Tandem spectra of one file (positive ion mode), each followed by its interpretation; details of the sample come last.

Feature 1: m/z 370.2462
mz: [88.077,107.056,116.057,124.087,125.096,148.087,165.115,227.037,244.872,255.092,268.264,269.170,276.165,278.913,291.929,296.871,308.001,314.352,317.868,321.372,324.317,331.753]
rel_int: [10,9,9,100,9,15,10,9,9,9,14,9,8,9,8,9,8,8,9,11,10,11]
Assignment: Small ions: 88.077 C4H10NO+. No formula scored well. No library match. Eluted at 13.4 min.

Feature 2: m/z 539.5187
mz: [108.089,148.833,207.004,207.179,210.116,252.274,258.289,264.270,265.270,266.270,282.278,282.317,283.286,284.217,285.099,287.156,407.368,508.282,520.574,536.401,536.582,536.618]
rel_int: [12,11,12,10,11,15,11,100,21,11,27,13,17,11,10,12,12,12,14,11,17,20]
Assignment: Tentative composition C34H68NO3+. The selected precursor is its M+1 isotope peak. Eluted at 13.0 min.

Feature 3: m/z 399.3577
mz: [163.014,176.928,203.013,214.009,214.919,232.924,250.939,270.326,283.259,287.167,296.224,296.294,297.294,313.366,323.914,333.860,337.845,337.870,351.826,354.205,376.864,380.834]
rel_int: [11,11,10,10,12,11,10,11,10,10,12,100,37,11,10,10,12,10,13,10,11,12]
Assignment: Tentative composition C23H47N2O3+. Much of the strong signal is not assigned to this ion. Eluted at 13.4 min.

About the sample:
Instrument: maXis
Study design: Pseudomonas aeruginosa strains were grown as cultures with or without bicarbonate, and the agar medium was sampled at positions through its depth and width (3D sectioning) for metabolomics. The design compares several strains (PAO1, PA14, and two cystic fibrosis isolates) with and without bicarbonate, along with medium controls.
Run type: medium control
Project: Bicarbonate and Pseudomonas 3D
Keywords: 3D Microbial culture
